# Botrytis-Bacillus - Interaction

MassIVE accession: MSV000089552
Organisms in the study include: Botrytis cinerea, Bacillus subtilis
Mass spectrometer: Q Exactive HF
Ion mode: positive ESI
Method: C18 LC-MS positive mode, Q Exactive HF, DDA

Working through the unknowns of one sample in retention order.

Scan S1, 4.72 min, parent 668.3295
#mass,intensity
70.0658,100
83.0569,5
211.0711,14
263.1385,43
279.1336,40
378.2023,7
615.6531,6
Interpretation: Ion C34H46N5O9+, likely [M+H]+ of C34H45N5O9; structure open.
Peak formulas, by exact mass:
m/z 70.0658 C4H8N+
m/z 211.0711 C9H11N2O4+
m/z 263.1385 C12H17N5O2+•
m/z 279.1336 C14H19N2O4+
m/z 378.2023 C19H28N3O5+

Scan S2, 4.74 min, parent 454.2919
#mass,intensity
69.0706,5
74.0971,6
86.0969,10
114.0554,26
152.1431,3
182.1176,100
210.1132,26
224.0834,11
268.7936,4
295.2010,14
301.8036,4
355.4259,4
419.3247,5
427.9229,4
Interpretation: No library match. Formula candidates: C21H45NO7P+, score 0.18. Fragments with one fitting formula: 114.0554 C5H8NO2+, 86.0969 C5H12N+.

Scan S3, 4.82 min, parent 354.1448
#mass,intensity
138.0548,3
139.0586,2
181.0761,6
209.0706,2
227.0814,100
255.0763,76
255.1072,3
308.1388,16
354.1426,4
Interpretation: [M+H]+ of C19H19N3O4, probably CC(=O)c1nc(C(=O)NC(C(=O)O)C(C)C)cc2c1[nH]c1ccccc12. Likely class: Harmala alkaloids.
Peak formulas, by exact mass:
m/z 181.0761 C12H9N2+ (loss of C7H11NO4)
m/z 227.0814 C13H11N2O2+ (loss of C6H9NO2)
m/z 255.0763 C14H11N2O3+ (loss of C5H9NO)
m/z 354.1426 C19H20N3O4+ precursor
Chance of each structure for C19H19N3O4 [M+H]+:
CC(=O)c1nc(C(=O)NC(C(=O)O)C(C)C)cc2c1[nH]c1ccccc12, p=0.73
something else, p=0.27

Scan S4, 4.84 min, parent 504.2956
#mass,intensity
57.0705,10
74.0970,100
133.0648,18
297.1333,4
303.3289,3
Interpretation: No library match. Formula candidates: C28H42NO7+, score 0.71. Assuming C28H42NO7+: fragments: 133.0648 C9H9O+, 57.0705 C4H9+.

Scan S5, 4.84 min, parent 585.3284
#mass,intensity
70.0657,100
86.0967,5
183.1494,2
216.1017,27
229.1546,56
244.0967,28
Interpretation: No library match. Formula candidates: C31H45N4O7+, score 0.15. Fragments with one fitting formula: 70.0657 C4H8N+. Possible markers: 70.0657 (proline immonium).

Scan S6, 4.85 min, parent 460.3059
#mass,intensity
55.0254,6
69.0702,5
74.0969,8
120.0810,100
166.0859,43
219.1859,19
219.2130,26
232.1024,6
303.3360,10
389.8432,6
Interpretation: Ion C27H42NO5+, likely [M+H]+ of C27H41NO5; structure open. Likely class: Carboxylic acids and derivatives.
Peak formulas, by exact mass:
m/z 69.0702 C5H9+
m/z 74.0969 C4H12N+
m/z 120.0810 C8H10N+
m/z 166.0859 C9H12NO2+

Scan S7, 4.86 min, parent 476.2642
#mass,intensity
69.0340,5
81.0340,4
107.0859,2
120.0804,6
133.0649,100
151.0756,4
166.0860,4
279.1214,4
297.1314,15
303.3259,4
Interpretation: Best ion formula, uncertain: C26H38NO7+.
Peak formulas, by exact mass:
m/z 69.0340 C4H5O+
m/z 81.0340 C5H5O+
m/z 133.0649 C9H9O+

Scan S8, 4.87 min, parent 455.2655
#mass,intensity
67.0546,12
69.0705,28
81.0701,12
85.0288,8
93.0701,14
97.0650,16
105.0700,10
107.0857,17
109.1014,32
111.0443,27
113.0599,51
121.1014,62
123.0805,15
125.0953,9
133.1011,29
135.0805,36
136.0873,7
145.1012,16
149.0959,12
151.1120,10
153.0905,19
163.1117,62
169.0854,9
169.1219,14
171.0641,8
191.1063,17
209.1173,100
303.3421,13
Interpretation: Ion C24H39O8+, likely [M+H]+ of C24H38O8; structure open.
Peak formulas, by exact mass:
m/z 67.0546 C5H7+
m/z 69.0705 C5H9+
m/z 81.0701 C6H9+
m/z 85.0288 C4H5O2+
m/z 93.0701 C7H9+
m/z 97.0650 C6H9O+
m/z 105.0700 C8H9+
m/z 107.0857 C8H11+
m/z 109.1014 C8H13+
m/z 111.0443 C6H7O2+
m/z 113.0599 C6H9O2+
m/z 121.1014 C9H13+
m/z 123.0805 C8H11O+
m/z 133.1011 C10H13+
m/z 135.0805 C9H11O+
m/z 145.1012 C11H13+
m/z 149.0959 C10H13O+
m/z 151.1120 C10H15O+
m/z 153.0905 C9H13O2+
m/z 163.1117 C11H15O+
m/z 169.0854 C9H13O3+
m/z 169.1219 C10H17O2+
m/z 191.1063 C12H15O2+
m/z 209.1173 C12H17O3+
Chance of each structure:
Botcinin b, CCCCCCC(O)C=CC(=O)OC1C(C)OC2(C)C(OC(C)=O)C(C)C(=O)OC2C1C as [M+H]+, p=0.11
CCCCCCC(O)C=CC(=O)OC1C(C)C(O)C2(C)OC1(C)C1(C)OC(=O)C(C)C2O1 as [M+H]+, p=0.06
3-O-acetylhomobotcinolide, CCCCCCC(O)C=CC(=O)OC1C(C)OC(=O)C(C)C(OC(C)=O)C(C)(O)C(O)C1C as [M+H-H2O]+, p=0.04
something else, p=0.79

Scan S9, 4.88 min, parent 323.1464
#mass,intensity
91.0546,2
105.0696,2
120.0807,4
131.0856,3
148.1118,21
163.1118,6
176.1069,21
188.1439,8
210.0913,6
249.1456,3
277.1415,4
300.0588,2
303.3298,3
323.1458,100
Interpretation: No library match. Formula: undetermined. Mass differences fit CH2O2 to 277.1415, C2H2O3 to 249.1456. Fragments with one fitting formula: 163.1118 C11H15O+, 131.0856 C10H11+, 120.0807 C8H10N+, 105.0696 C8H9+, 91.0546 C7H7+. Possible markers: 120.0807 (phenylalanine immonium).

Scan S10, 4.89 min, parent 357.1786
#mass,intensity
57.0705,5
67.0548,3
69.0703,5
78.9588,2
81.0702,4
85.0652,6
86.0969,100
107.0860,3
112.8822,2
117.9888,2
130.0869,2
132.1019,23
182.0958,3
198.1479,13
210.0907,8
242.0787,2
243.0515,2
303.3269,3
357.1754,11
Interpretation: Ion C18H26N2NaO4+, likely [M+Na]+ of C18H26N2O4; structure open. Likely class: Carboxylic acids and derivatives. Another ion of the same compound would help confirm this.
Peak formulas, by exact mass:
m/z 57.0705 C4H9+
m/z 69.0703 C5H9+
m/z 81.0702 C6H9+
m/z 85.0652 C5H9O+
m/z 86.0969 C5H12N+
m/z 132.1019 C6H14NO2+
m/z 357.1754 C18H26N2NaO4+ precursor

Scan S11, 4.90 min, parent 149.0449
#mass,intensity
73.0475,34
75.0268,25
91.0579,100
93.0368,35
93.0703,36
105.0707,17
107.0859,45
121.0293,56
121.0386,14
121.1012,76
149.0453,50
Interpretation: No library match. Formula: undetermined.

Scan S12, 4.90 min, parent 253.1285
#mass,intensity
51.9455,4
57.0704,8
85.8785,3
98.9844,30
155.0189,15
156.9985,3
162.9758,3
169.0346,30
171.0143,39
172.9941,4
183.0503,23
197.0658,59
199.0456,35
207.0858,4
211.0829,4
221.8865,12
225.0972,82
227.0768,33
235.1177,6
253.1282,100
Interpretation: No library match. Formula: undetermined. Mass differences fit C2H4 to 225.0972, C4H8 to 197.0658. Fragments with one fitting formula: 57.0704 C4H9+.

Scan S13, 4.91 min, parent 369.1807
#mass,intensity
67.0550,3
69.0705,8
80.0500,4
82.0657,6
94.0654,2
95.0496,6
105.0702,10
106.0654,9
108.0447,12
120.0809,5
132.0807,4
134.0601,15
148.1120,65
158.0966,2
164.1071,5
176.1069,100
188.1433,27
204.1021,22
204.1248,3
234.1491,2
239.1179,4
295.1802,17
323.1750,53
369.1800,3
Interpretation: Ion C21H25N2O4+, likely [M+H]+ of C21H24N2O4; structure open.
Peak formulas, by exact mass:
m/z 69.0705 C5H9+
m/z 80.0500 C5H6N+
m/z 82.0657 C5H8N+
m/z 95.0496 C6H7O+
m/z 105.0702 C8H9+
m/z 106.0654 C7H8N+
m/z 108.0447 C6H6NO+
m/z 120.0809 C8H10N+
m/z 132.0807 C9H10N+
m/z 134.0601 C8H8NO+
m/z 148.1120 C10H14N+
m/z 164.1071 C10H14NO+
m/z 176.1069 C11H14NO+ (loss of C10H11NO3)
m/z 188.1433 C13H18N+ (loss of C8H7NO4)
m/z 204.1021 C12H14NO2+ (loss of C9H11NO2)
m/z 239.1179 C15H15N2O+ (loss of C6H10O3)
m/z 295.1802 C19H23N2O+ (loss of C2H2O3)
m/z 369.1800 C21H25N2O4+ precursor

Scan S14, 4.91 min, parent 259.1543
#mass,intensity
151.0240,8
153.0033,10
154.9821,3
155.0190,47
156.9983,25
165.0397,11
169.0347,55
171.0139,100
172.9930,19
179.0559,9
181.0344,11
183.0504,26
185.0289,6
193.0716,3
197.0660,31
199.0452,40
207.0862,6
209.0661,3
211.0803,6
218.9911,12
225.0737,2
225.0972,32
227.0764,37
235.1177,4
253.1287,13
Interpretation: Best ion formula, uncertain: C13H23O5+. Another ion of the same compound would help confirm this. Much of the strong signal is not assigned to this ion.

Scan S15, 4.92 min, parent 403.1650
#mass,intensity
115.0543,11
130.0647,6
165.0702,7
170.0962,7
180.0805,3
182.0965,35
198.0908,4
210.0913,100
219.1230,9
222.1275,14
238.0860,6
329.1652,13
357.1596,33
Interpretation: Ion C24H23N2O4+, likely [M+H]+ of C24H22N2O4; structure open. Likely class: Carboxylic acids and derivatives.
Peak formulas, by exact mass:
m/z 115.0543 C9H7+
m/z 130.0647 C9H8N+
m/z 165.0702 C13H9+
m/z 170.0962 C12H12N+
m/z 182.0965 C13H12N+
m/z 210.0913 C14H12NO+ (loss of C10H11NO3)
m/z 222.1275 C16H16N+ (loss of C8H7NO4)
m/z 238.0860 C15H12NO2+ (loss of C9H11NO2)
m/z 329.1652 C22H21N2O+ (loss of C2H2O3)
m/z 357.1596 C23H21N2O2+ (loss of CH2O2)

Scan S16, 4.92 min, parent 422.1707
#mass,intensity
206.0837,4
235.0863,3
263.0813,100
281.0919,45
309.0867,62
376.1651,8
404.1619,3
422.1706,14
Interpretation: Ion C23H24N3O5+, likely [M+H]+ of C23H23N3O5; structure open.
Peak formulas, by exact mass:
m/z 263.0813 C16H11N2O2+ (loss of C7H13NO3)
m/z 281.0919 C16H13N2O3+ (loss of C7H11NO2)
m/z 309.0867 C17H13N2O4+ (loss of C6H11NO)
m/z 422.1706 C23H24N3O5+ precursor
Chance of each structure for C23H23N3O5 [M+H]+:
CC(C)CC(NC(=O)c1cc2c([nH]c3ccccc32)c(-c2ccc(CO)o2)n1)C(=O)O (in silico), p=0.11
CCC(C)C(NC(=O)c1cc2c([nH]c3ccccc32)c(-c2ccc(CO)o2)n1)C(=O)O (in silico), p=0.08
something else, p=0.81

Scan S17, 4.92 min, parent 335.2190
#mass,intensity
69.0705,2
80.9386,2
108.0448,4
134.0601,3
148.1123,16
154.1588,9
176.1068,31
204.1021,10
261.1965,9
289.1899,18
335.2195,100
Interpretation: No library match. Formula: undetermined. Fragments with one fitting formula: 148.1123 C10H14N+, 108.0448 C6H6NO+.

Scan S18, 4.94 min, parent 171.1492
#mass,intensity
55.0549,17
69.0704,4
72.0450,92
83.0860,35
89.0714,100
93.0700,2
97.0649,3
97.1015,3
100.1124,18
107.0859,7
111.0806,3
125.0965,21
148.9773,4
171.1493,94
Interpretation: Ion C9H19N2O+, likely [M+H]+ of C9H18N2O; structure open.
Peak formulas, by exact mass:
m/z 55.0549 C4H7+ (loss of C5H12N2O)
m/z 72.0450 C3H6NO+ (loss of C6H13N)
m/z 83.0860 C6H11+ (loss of C3H8N2O)
m/z 89.0714 C3H9N2O+ (loss of C6H10)
m/z 100.1124 C6H14N+ (loss of C3H5NO)
m/z 107.0859 C8H11+ (loss of CH8N2O)
m/z 125.0965 C8H13O+ (loss of CH6N2)
m/z 171.1493 C9H19N2O+ precursor
Chance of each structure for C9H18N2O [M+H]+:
3-Cyclohexyl-1,1-dimethylurea, CN(C)C(=O)NC1CCCCC1, p=0.27
something else, p=0.73

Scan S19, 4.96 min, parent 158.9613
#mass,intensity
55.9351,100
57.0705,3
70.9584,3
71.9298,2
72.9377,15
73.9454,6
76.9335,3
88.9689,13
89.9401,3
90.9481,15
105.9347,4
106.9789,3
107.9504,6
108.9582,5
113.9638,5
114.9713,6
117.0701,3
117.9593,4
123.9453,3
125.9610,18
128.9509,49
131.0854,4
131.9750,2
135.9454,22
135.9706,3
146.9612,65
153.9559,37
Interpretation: Reads as inorganic or metal-containing ion.
